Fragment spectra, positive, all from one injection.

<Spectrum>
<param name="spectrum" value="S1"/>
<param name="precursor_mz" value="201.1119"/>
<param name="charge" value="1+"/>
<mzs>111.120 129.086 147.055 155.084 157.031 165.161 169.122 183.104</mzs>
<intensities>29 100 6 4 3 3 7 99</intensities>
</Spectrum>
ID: Ion formula probably C10H17O4+. A better scan would help confirm this. Some main peaks are unassigned, so the spectrum may be mixed. RT = 7.7 min

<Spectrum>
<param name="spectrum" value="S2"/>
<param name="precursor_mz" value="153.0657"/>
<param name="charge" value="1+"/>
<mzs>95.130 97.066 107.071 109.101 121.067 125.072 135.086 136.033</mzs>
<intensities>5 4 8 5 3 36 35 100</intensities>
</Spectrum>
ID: Ion formula probably C7H9N2O2+. A better scan would help confirm this. Some main peaks are unassigned, so the spectrum may be mixed. RT = 7.7 min

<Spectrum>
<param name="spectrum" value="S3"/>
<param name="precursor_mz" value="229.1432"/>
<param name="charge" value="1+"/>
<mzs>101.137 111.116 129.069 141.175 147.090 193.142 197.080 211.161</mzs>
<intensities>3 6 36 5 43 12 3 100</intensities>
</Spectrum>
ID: Ion formula probably C12H21O4+. A better scan would help confirm this. Some main peaks are unassigned, so the spectrum may be mixed. RT = 7.7 min

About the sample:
Organism or sample type: Homo sapiens
Mass spectrometer: LTQ Orbitrap Velos (Thermo Scientific)
Sample metadata: material: maternal plasma
Title: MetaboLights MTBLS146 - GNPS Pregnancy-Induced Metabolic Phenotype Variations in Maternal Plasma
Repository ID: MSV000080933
